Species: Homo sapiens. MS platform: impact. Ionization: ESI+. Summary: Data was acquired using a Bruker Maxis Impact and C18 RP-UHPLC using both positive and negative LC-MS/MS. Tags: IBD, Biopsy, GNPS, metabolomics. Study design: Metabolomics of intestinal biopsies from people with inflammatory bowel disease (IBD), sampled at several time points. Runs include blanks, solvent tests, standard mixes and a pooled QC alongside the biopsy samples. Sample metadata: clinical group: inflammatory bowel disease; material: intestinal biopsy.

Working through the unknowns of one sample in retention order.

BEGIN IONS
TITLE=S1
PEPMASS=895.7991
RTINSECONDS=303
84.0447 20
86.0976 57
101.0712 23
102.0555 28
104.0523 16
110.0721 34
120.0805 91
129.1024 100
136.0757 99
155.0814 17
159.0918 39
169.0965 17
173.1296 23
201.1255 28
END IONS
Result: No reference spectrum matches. No confident formula. By mass alone: 102.0555 C4H8NO2+, 101.0712 C4H9N2O+, 84.0447 C4H6NO+.

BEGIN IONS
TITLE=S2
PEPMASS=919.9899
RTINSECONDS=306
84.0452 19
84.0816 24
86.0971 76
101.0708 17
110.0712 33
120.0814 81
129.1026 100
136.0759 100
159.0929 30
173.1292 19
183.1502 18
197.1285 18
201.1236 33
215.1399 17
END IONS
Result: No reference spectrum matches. No confident formula. By mass alone: 110.0712 C5H8N3+, 101.0708 C4H9N2O+, 86.0971 C5H12N+, 84.0816 C5H10N+, 84.0452 C4H6NO+.

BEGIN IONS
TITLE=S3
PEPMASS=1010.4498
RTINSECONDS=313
86.0969 64 C5H12N+
110.0720 39 C5H8N3+
120.0809 100
129.1029 70
136.0761 98
138.0526 17
159.0935 41
173.1285 20
201.1236 24
216.0994 17
226.1168 18
244.0917 19
258.1111 17
326.1714 20
END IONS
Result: Tentative composition C43H68N11O13S2+. A better scan would help confirm this. Confidence 0.70.

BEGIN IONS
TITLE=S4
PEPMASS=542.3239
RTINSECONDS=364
86.0968 4 C5H12N+
104.1073 22 C5H14NO+
124.9997 5
146.9820 3
184.0738 100
185.0777 7
258.1113 4
483.2531 14
484.2566 5
526.3323 5
END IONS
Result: Tentative composition C26H50NNaO7P+. Likely class: Glycerophospholipids. Confidence 0.87.

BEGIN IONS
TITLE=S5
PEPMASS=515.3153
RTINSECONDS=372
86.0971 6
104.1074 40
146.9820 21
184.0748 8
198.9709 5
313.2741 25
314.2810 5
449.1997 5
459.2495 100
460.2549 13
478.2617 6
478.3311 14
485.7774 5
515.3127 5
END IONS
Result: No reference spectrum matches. No confident formula. By mass alone: 104.1074 C5H14NO+, 86.0971 C5H12N+.

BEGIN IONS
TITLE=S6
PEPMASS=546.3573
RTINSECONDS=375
86.0969 5 C5H12N+
104.1076 23 C5H14NO+
125.0008 6 C2H6O4P+
146.9828 14
184.0745 100 C5H15NO4P+
185.0779 6
258.1102 5 C8H21NO6P+
339.2906 12 C21H39O3+
340.2885 3
485.2646 11
486.2667 6
528.3539 5
544.3438 5
546.3566 24 C28H53NO7P+ precursor
END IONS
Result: Probably LPC 20:3, C28H52NO7P, as [M+H]+. Confidence 0.72.

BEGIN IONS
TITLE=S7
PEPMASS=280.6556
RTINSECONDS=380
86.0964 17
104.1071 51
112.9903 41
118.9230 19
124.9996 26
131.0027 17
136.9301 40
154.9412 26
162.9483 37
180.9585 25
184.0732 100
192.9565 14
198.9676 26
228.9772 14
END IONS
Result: Reads as inorganic or metal-containing ion. Confidence 0.80.

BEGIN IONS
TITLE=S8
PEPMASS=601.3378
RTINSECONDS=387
98.9838 4 H4O4P+
155.0110 14 C3H8O5P+
261.0364 3
267.2680 3
335.0757 3
341.3065 100 C21H41O3+
342.3104 25
END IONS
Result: Probably LPI 18:0, C27H53O12P, as [M+H]+. Confidence 0.78.

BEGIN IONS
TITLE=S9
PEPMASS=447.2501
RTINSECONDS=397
109.1042 3
113.0000 5
134.9826 23 CH5NaO4P+
169.0256 3
176.9926 2 C3H7NaO5P+
186.9659 2
209.0197 9 C4H11NaO6P+
313.2756 47 C19H37O3+ loss of CH4NaO4P
314.2807 10
337.2759 3
353.2672 6 C19H38NaO4+ loss of CH3O3P
415.2252 6 C19H37NaO6P+ loss of CH4O
429.2392 7 C20H39NaO6P+ loss of H2O
447.2495 100 C20H41NaO7P+ precursor
END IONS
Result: [M+Na]+ of C20H41O7P; a weak lead is CCCCCCCCCCCCCCCC(=O)OCC(O)COP(=O)(O)OC or something close to it. Likely class: Glycerophospholipids. Confidence 0.61.
Possible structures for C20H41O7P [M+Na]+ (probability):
  CCCCCCCCCCCCCCCC(=O)OCC(O)COP(=O)(O)OC 0.61
  CCCCCCCCCCCCCCCC(=O)OC(CO)COP(=O)(O)OC (in silico) 0.04
  not listed 0.35

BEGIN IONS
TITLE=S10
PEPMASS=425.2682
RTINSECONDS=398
85.0292 25 C4H5O2+
95.0862 4
109.1024 3
113.0003 58 CH6O4P+
144.1014 6
169.0264 58 C4H10O5P+
187.0375 5 C4H12O6P+
257.2487 3
313.2751 100 C19H37O3+ loss of CH5O4P
314.2770 20
367.2865 5
END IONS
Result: [M+H]+ of C20H41O7P; a weak lead is CCCCCCCCCCCCCCCC(=O)OCC(O)COP(=O)(O)OC or something close to it. Likely class: Glycerophospholipids. Confidence 0.61.
Possible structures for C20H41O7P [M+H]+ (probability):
  CCCCCCCCCCCCCCCC(=O)OCC(O)COP(=O)(O)OC 0.61
  CCCCCCCCCCCCCCCC(=O)OC(CO)COP(=O)(O)OC (in silico) 0.05
  not listed 0.34

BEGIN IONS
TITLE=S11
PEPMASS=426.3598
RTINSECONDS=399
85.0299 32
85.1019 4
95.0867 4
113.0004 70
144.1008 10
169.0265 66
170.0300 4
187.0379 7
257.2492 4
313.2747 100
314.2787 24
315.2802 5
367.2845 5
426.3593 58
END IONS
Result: The ion is C25H48NO4+. A better scan would help confirm this.

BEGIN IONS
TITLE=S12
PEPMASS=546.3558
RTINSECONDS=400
104.1074 31 C5H14NO+
146.9823 16 C2H5NaO4P+
168.9585 5
184.0718 15
242.9944 7
341.3091 22 C24H39N+•
342.3105 4
443.2567 4 C21H41NaO6P+ loss of C5H13NO
449.2012 8
463.2156 15
487.2816 100 C23H45NaO7P+ loss of C3H9N
488.2848 30
489.2862 5
546.3556 17 C26H54NNaO7P+ precursor
END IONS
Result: A weak lead: LPC 18:0, C26H54NO7P, [M+Na]+. Confidence 0.53.

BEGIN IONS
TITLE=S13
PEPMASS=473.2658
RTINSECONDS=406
121.0982 2
134.9817 25 CH5NaO4P+
135.1183 2 C10H15+
168.9604 2
176.9931 3 C3H7NaO5P+
209.0196 12 C4H11NaO6P+
294.3200 3
339.2903 45 C21H39O3+ loss of CH4NaO4P
340.2937 12
379.2867 6
380.2876 2
441.2391 3 C21H39NaO6P+ loss of CH4O
456.2605 2
473.2649 100 C22H43NaO7P+ precursor
END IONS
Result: [M+Na]+ of C22H43O7P; a weak lead is CCCCCCCCC=CCCCCCCCC(=O)OCC(O)COP(=O)(O)OC or something close to it. Likely class: Glycerophospholipids. Confidence 0.57.
Possible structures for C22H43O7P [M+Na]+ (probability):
  CCCCCCCCC=CCCCCCCCC(=O)OCC(O)COP(=O)(O)OC 0.57
  CCCCCCCCC=CCCCCCCCC(=O)OC(CO)COP(=O)(O)OC 0.11
  not listed 0.32

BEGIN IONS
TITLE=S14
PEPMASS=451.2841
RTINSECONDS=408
85.0295 4
95.0866 5 C7H11+
97.1010 3
109.1015 4
113.0001 58 CH6O4P+
121.1024 5 C9H13+
135.1170 6 C10H15+
169.0265 70 C4H10O5P+
170.0303 4
187.0369 8 C4H12O6P+
265.2529 4 C18H33O+ loss of C4H11O6P
339.2908 100 C21H39O3+ loss of CH5O4P
340.2940 24
341.2959 3
END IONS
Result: [M+H]+ of C22H43O7P; a weak lead is CCCCCCCCC=CCCCCCCCC(=O)OCC(O)COP(=O)(O)OC or something close to it. Likely class: Glycerophospholipids. Confidence 0.62.
Possible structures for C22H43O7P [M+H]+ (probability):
  CCCCCCCCC=CCCCCCCCC(=O)OCC(O)COP(=O)(O)OC 0.62
  CCCCCCCCC=CCCCCCCCC(=O)OC(CO)COP(=O)(O)OC 0.08
  not listed 0.30

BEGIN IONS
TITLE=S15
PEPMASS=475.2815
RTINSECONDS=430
134.9817 24 CH5NaO4P+
150.9473 3
168.9598 3
176.9944 2
186.9668 3
209.0193 11 C4H11NaO6P+
341.3071 44 C21H41O3+ loss of CH4NaO4P
342.3105 11
381.2998 8 C21H42NaO4+ loss of CH3O3P
382.3065 2
443.2555 2 C21H41NaO6P+ loss of CH4O
457.2719 4 C22H43NaO6P+ loss of H2O
473.2610 2
475.2814 100 C22H45NaO7P+ precursor
END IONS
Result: [M+Na]+ of C22H45O7P; a weak lead is CCCCCCCCCCCCCCCCCC(=O)OCC(O)COP(=O)(O)OC or something close to it. Likely class: Glycerophospholipids. Confidence 0.59.
Possible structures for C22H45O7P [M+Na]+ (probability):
  CCCCCCCCCCCCCCCCCC(=O)OCC(O)COP(=O)(O)OC 0.59
  CCCCCCCCCCCCCCCCCC(=O)OC(CO)COP(=O)(O)OC (in silico) 0.04
  not listed 0.37

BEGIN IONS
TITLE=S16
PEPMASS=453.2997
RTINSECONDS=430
85.0293 5 C4H5O2+
95.0868 3
113.0003 55 CH6O4P+
169.0264 64 C4H10O5P+
170.0303 3
187.0372 8 C4H12O6P+
341.3062 100 C21H41O3+ loss of CH5O4P
342.3099 25
343.3123 4
END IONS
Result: [M+H]+ of C22H45O7P; a weak lead is CCCCCCCCCCCCCCCCCC(=O)OCC(O)COP(=O)(O)OC or something close to it. Likely class: Glycerophospholipids. Confidence 0.67.
Possible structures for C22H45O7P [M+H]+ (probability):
  CCCCCCCCCCCCCCCCCC(=O)OCC(O)COP(=O)(O)OC 0.67
  CCCCCCCCCCCCCCCCCC(=O)OC(CO)COP(=O)(O)OC (in silico) 0.03
  not listed 0.30

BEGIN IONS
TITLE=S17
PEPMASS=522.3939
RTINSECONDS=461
150.9487 3
155.0093 7
168.9573 3
184.0742 13 C5H15NO4P+
186.9682 4
204.9766 4
350.3787 100 C24H48N+ loss of C3H9O6P
351.3820 32
368.3930 24
369.3908 9
448.3598 7
477.2643 3
504.3831 5 C27H55NO5P+ loss of H2O
522.3932 18 C27H57NO6P+ precursor
END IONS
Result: Probably LPE O-22:1, C27H56NO6P, as [M+H]+. A better scan would help confirm this. Confidence 0.85.

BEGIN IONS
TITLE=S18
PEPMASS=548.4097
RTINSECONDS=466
98.9850 3
155.0103 5 C3H8O5P+
376.3949 100 C26H50N+ loss of C3H9O6P
377.3986 26
378.3992 3
379.2567 4
394.4045 27 C26H52NO+ loss of C3H7O5P
395.4090 11
474.3726 8 C26H53NO4P+ loss of C3H6O2
475.3773 5
530.4016 6 C29H57NO5P+ loss of H2O
546.4926 4
548.4098 25 C29H59NO6P+ precursor
END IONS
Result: Probably LPE O-24:2, C29H58NO6P, as [M+H]+. Confidence 0.82.

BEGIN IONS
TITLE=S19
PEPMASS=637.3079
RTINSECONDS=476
147.1172 7 C11H15+
239.0472 4
295.1090 4
337.0247 31 C11H15O8P2+
338.0274 4
393.0879 39 C15H23O8P2+
394.0909 7
469.1199 6 C21H27O8P2+ loss of C12H24
525.1830 33 C25H35O8P2+ loss of C8H16
526.1866 10
581.2454 100 C29H43O8P2+ loss of C4H8
582.2489 33
583.2503 6
637.3081 35 C33H51O8P2+ precursor
END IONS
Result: Tentative composition C33H51O8P2+. Confidence 0.58.
Possible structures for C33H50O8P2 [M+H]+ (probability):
  CC(C)(C)c1ccc(OP2(=O)OCC3(CO2)COP(=O)(Oc2ccc(C(C)(C)C)cc2C(C)(C)C)OC3)c(C(C)(C)C)c1 0.47
  not listed 0.53

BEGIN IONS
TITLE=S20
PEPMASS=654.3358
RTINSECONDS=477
147.1182 6 C11H15+
337.0227 9
393.0909 24 C18H21NO5P2+•
394.0840 5 C14H22NO8P2+
525.1786 26
525.3020 7
526.1699 5
581.2457 100 C29H43O8P2+ loss of C4H11N
582.2469 31
583.2529 6
616.1777 7
637.3068 82 C33H51O8P2+ loss of NH3
638.3135 32 C33H52O8P2+•
639.3197 9
END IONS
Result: Tentative composition C33H54NO8P2+. The call may need more than this one scan. Confidence 0.64.

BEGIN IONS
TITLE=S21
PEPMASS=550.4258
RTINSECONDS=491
142.0276 4 C2H9NO4P+
155.0112 8 C3H8O5P+
156.9633 5
184.0719 5
378.4123 100 C26H52N+ loss of C3H9O6P
379.4145 25
396.4211 21 C26H54NO+ loss of C3H7O5P
397.4230 11
476.3899 9 C26H55NO4P+ loss of C3H6O2
477.3964 4
532.4161 6 C29H59NO5P+ loss of H2O
533.4136 3
550.4271 22 C29H61NO6P+ precursor
END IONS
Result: C29H61NO6P+; most likely C29H60NO6P as [M+H]+. No structure assigned. Likely class: Glycerophospholipids. Confidence 0.91.

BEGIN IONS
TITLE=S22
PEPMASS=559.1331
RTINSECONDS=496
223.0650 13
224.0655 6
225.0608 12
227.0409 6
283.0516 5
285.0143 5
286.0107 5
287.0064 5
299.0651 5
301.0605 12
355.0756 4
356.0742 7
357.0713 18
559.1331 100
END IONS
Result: Reads as siloxane background ion. A better scan would help confirm this. Confidence 0.93.

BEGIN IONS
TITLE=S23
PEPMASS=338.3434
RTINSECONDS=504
83.0866 77 C6H11+
95.0866 50 C7H11+
97.0656 42 C6H9O+
97.1019 67 C7H13+
100.0767 60 C5H10NO+
107.0863 46 C8H11+
109.1015 45 C8H13+
111.0807 44 C7H11O+
111.1175 42 C8H15+
114.0922 51 C6H12NO+
121.1013 55 C9H13+
135.1171 88 C10H15+
149.1331 69 C11H17+ loss of C11H27NO
338.3433 100 C22H44NO+ precursor
END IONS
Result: C22H44NO+; most likely C22H43NO as [M+H]+. No structure assigned. Likely class: Fatty Acyls. Confidence 0.97.

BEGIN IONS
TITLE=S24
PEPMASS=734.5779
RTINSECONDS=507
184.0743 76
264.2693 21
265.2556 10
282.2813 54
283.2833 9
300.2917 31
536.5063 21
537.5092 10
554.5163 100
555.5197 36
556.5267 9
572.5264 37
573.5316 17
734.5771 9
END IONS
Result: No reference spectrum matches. No confident formula. Neutral losses: C6H10O5 to 572.5264, C6H12O6 to 554.5163.

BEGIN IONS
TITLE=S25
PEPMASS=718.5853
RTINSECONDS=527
184.0734 10
264.2692 6 C18H34N+
266.2846 14 C18H36N+
272.2591 10 C16H34NO2+
284.2955 24 C18H38NO+
285.2986 4
302.3062 4
520.5110 10 C34H66NO2+ loss of C6H14O7
521.5129 4
538.5214 100 C34H68NO3+ loss of C6H12O6
539.5251 38
540.5269 6
556.5319 30 C34H70NO4+ loss of C6H10O5
557.5352 11
END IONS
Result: Probably HexCer 34:0;O3, C40H79NO9, as [M+H]+. Confidence 0.77.

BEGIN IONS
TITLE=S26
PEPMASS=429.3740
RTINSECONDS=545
135.0800 9
149.0975 17 C10H13O+
163.1121 17 C11H15O+
165.0911 100 C10H13O2+
166.0964 14
177.0902 21
187.1108 7
191.1066 20 C12H15O2+
201.1282 8
205.1236 19 C13H17O2+
206.1252 5
219.1375 10
233.1535 8 C15H21O2+ loss of C14H28
429.3734 17 C29H49O2+ precursor
END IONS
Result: Tentative composition C29H49O2+. A better scan would help confirm this. Confidence 0.88.
Possible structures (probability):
  Cc1c(C)c2c(c(C)c1O)C=CC(C)(CCCC(C)CCCC(C)CCCC(C)C)O2 as [M+H]+ 0.10
  Tocopherylquinone, CC1=C(C)C(=O)C(CCC(C)(O)CCCC(C)CCCC(C)CCCC(C)C)=C(C)C1=O as [M+H-H2O]+ 0.07
  Cc1c(C)c2c(c(C)c1O)CCC(C)(CCCC(C)CCCC(C)CCCC(C)(C)O)O2 as [M+H-H2O]+ 0.03
  13-hydroxy-alpha-tocopherol, Cc1c(C)c2c(c(C)c1O)CCC(C)(CCCC(C)CCCC(C)CCCC(C)CO)O2 as [M+H-H2O]+ 0.03
  not listed 0.77

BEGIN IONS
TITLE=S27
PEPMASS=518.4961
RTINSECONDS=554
113.0009 5
169.0275 4
250.2520 11
262.2530 100 C18H32N+
263.2578 21
264.2702 9 C18H34N+
280.2633 16
281.2672 3
282.2800 3
515.3567 3
516.7888 4
518.4966 3 C34H64NO2+ precursor
END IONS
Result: Tentative composition C34H64NO2+. This ion alone may not settle the call. Confidence 0.83.

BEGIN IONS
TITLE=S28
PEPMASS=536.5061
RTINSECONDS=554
250.2541 10 C17H32N+
252.2666 3
262.2539 100 C18H32N+
263.2569 21
264.2695 21 C18H34N+
265.2736 5
280.2638 17 C18H34NO+
281.2673 3
282.2793 4 C18H36NO+
518.4961 3
END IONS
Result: A weak lead: Cer 34:2;O2, C34H65NO3, [M+H]+. Confidence 0.54.

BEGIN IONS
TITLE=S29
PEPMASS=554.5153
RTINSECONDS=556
252.2679 29
253.2724 6
264.2694 100 C18H34N+
265.2715 26
282.2799 18 C18H36NO+
300.2944 6
506.4948 3
518.5009 6
538.5242 4
551.6318 40
552.2946 5
552.6407 14
END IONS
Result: Tentative composition C34H68NO4+. This ion alone may not settle the call. Confidence 0.79.
